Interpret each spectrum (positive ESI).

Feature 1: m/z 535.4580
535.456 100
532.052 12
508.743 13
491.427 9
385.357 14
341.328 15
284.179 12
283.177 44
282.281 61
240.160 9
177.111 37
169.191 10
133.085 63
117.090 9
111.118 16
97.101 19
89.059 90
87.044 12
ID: Fragments: 97.101 C7H13+, 87.044 C4H7O2+. Best ion formula, uncertain: C30H63O7+. Confidence 0.58. Retention 512 s.
Chance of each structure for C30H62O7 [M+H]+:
- 0.38 CCCCCCCCCCCCCCCCCCOCCOCCOCCOCCOCCOCCO
- 0.62 something else

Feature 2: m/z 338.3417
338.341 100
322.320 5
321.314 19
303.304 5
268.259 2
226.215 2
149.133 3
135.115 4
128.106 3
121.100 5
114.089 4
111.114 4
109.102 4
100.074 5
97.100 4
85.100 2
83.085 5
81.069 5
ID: Fragments: 321.314 C22H41O+, 81.069 C6H9+. Probably FA 22:1 amide, C22H43NO, as [M+H]+. Confidence 0.77. Retention 505 s.

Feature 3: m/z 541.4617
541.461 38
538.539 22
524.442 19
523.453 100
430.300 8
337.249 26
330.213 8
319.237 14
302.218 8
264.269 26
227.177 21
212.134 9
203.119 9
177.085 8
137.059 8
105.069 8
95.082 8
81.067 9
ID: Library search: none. No formula scored well. Fragments with one fitting formula: 105.069 C8H9+. Retention 523 s.

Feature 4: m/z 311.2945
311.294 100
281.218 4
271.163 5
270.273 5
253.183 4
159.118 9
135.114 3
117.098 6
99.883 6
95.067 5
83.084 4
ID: Best ion formula, uncertain: C20H39O2+. Retention 495 s.

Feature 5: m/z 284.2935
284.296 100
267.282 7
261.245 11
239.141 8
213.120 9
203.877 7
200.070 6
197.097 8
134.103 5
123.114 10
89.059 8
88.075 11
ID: Best ion formula, uncertain: C18H38NO+. Retention 502 s.

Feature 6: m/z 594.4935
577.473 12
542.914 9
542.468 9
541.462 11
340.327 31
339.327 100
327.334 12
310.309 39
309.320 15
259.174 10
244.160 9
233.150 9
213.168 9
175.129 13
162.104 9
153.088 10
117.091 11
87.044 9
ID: Best ion formula, uncertain: C32H68NO8+. This scan alone may not settle the call. Retention 522 s.

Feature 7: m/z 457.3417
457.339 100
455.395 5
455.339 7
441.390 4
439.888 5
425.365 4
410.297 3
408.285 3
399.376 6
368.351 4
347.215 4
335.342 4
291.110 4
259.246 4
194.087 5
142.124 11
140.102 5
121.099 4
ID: Best ion formula, uncertain: C28H45N2O3+. This scan alone may not settle the call. Retention 527 s.

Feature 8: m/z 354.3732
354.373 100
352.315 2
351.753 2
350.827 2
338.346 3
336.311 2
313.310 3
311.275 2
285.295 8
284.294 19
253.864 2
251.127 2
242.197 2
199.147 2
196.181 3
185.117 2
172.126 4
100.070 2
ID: Tentatively N-undecyldodecanamide, CCCCCCCCCCCNC(=O)CCCCCCCCCCC or a related isomer (C23H47NO, [M+H]+). Retention 523 s.

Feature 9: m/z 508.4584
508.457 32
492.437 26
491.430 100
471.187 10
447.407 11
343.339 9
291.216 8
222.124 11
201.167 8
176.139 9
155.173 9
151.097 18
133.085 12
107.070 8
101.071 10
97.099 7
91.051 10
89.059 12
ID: Likely formula C28H58O6 ([M+NH4]+, ion C28H62NO6+). This scan alone may not settle the call. Confidence 0.84. Retention 515 s.
Chance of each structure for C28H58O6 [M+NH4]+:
- 0.36 2-[2-[2-[2-(2-octadecoxyethoxy)ethoxy]ethoxy]ethoxy]ethanol, CCCCCCCCCCCCCCCCCCOCCOCCOCCOCCOCCO
- 0.64 something else

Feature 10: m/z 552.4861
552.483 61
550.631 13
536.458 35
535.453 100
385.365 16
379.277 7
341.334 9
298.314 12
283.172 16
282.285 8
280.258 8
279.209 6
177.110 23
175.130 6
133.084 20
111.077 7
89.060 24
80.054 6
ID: Best ion formula, uncertain: C30H66NO7+. This scan alone may not settle the call. Retention 512 s.

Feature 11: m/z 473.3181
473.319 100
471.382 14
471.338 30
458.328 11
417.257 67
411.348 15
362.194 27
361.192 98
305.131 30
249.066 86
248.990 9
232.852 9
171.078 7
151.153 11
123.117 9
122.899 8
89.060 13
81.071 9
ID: Likely formula C29H45O3P ([M+H]+, ion C29H46O3P+). This scan alone may not settle the call. Confidence 0.88. Retention 506 s.
Chance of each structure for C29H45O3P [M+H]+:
- 0.22 CC(C)(C)c1ccc(OP(C)(=O)Oc2ccc(C(C)(C)C)cc2C(C)(C)C)c(C(C)(C)C)c1
- 0.12 bis(2,4-ditert-butylphenyl) methyl phosphite, COP(Oc1ccc(C(C)(C)C)cc1C(C)(C)C)Oc1ccc(C(C)(C)C)cc1C(C)(C)C
- 0.10 Cc1cc(C(C)(C)C)c(OP(O)Oc2ccc(C(C)(C)C)cc2C(C)(C)C)c(C(C)(C)C)c1
- 0.56 something else

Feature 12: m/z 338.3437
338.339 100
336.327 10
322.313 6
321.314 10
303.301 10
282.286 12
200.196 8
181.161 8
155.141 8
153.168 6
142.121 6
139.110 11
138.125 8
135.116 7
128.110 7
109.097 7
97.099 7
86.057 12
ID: Composition C22H44NO+; not identified further. This scan alone may not settle the call. Retention 504 s.

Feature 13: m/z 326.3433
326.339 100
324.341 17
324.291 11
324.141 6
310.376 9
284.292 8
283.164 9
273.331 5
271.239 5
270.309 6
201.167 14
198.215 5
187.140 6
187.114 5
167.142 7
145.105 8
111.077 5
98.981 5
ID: Best ion formula, uncertain: C21H44NO+. This scan alone may not settle the call. Retention 503 s.

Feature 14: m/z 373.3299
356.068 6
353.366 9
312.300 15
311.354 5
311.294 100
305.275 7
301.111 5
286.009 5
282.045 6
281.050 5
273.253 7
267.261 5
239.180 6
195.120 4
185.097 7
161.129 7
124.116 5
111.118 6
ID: Likely formula C22H44O4 ([M+H]+, ion C22H45O4+). Class: Fatty Acyls. Confidence 0.76. Retention 496 s.
Chance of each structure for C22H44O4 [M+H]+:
- 0.44 2-(2-hydroxyethoxy)ethyl octadecanoate, CCCCCCCCCCCCCCCCCC(=O)OCCOCCO
- 0.17 2-(2-hydroxyethoxy)ethyl 16-methylheptadecanoate, CC(C)CCCCCCCCCCCCCCC(=O)OCCOCCO
- 0.04 2-(2-hydroxyethoxy)ethyl 2-octyldecanoate, CCCCCCCCC(CCCCCCCC)C(=O)OCCOCCO
- 0.35 something else

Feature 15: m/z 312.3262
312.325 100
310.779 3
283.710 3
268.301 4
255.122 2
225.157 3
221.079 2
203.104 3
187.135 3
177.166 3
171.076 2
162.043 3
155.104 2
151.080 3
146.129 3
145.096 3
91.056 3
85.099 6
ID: Composition C20H42NO+; not identified further. This scan alone may not settle the call. Retention 501 s.

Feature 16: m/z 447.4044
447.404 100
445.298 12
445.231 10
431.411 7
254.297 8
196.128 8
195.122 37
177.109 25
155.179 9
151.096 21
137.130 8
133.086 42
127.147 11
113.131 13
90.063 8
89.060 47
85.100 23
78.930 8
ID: Peaks explained: 195.122 C8H19O5+, 151.096 C6H15O4+, 85.100 C6H13+. Best ion formula, uncertain: C26H55O5+. Confidence 0.58. Retention 514 s.
Chance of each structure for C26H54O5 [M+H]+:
- 0.38 2-[2-[2-(2-octadecoxyethoxy)ethoxy]ethoxy]ethanol, CCCCCCCCCCCCCCCCCCOCCOCCOCCOCCO
- 0.62 something else

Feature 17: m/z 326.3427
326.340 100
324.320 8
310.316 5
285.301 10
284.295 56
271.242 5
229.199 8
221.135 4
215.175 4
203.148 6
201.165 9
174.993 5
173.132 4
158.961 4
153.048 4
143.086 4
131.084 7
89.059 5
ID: Likely formula C21H43NO ([M+H]+, ion C21H44NO+). This scan alone may not settle the call. Confidence 0.73. Retention 509 s.
Chance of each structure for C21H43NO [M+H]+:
- 0.11 N-propyloctadecanamide, CCCCCCCCCCCCCCCCCC(=O)NCCC
- 0.89 something else

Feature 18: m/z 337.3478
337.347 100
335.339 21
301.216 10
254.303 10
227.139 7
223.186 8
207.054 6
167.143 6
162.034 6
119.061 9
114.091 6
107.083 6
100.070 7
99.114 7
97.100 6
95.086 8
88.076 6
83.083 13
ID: Composition C23H45O+; not identified further. This scan alone may not settle the call. Retention 521 s.

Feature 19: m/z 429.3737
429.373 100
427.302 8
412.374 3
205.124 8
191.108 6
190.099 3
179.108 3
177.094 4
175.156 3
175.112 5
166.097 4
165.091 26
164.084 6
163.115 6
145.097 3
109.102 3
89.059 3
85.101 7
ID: Main product ions: 175.112 C12H15O+, 165.091 C10H13O2+, 109.102 C8H13+, 85.101 C6H13+. Best ion formula, uncertain: C29H49O2+. Retention 500 s.

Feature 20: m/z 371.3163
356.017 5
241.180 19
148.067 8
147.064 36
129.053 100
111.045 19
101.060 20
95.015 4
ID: Assigned ions: 147.064 C6H11O4+, 129.053 C6H9O3+. Tentatively Di(2-ethylhexyl) adipate, CCCCC(CC)COC(=O)CCCCC(=O)OCC(CC)CCCC (C22H42O4, [M+H]+). Class: Fatty Acyls. Confidence 0.69. Retention 503 s.
Chance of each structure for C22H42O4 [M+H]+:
- 0.69 Di(2-ethylhexyl) adipate, CCCCC(CC)COC(=O)CCCCC(=O)OCC(CC)CCCC
- 0.05 bis(2,2,4-trimethylpentyl) hexanedioate, CC(C)CC(C)(C)COC(=O)CCCCC(=O)OCC(C)(C)CC(C)C
- 0.04 Dioctyl adipate, CCCCCCCCOC(=O)CCCCC(=O)OCCCCCCCC
- 0.22 something else

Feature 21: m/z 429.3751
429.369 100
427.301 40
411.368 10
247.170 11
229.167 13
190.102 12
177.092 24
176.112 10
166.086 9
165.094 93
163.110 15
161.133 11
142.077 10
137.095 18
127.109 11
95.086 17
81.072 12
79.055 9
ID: Best ion formula, uncertain: C29H49O2+. This scan alone may not settle the call. Retention 501 s.

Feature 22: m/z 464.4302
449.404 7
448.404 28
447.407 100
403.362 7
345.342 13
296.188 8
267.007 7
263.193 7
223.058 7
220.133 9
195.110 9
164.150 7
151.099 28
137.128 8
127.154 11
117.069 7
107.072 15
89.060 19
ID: Best ion formula, uncertain: C26H58NO5+. This scan alone may not settle the call. Retention 515 s.

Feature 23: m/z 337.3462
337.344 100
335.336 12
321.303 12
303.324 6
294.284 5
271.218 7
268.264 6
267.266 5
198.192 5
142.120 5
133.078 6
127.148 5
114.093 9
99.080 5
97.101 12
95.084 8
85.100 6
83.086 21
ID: Best ion formula, uncertain: C23H45O+. This scan alone may not settle the call. Retention 522 s.

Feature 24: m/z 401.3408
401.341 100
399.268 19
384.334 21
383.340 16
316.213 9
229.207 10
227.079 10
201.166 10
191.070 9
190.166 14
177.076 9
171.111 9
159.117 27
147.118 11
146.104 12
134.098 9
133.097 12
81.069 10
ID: Fragments: 159.117 C12H15+, 81.069 C6H9+. Composition C27H45O2+; not identified further. Retention 501 s.

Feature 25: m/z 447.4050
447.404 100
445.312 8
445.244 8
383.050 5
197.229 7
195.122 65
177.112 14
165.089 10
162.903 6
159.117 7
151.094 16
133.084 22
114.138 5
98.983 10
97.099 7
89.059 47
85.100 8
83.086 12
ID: Main product ions: 195.122 C8H19O5+, 159.117 C12H15+, 85.100 C6H13+. Likely formula C26H54O5 ([M+H]+, ion C26H55O5+). Confidence 0.89. Retention 515 s.
Chance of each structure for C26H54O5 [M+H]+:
- 0.49 2-[2-[2-(2-octadecoxyethoxy)ethoxy]ethoxy]ethanol, CCCCCCCCCCCCCCCCCCOCCOCCOCCOCCO
- 0.51 something else

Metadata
Organism: Homo sapiens
Mass spectrometer: maXis
Preparation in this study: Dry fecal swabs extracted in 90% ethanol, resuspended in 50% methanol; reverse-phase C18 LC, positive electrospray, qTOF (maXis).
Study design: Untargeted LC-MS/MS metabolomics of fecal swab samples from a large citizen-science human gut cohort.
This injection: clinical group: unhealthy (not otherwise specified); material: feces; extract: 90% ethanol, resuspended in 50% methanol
Data set: AmericanGut3K dataset
Repository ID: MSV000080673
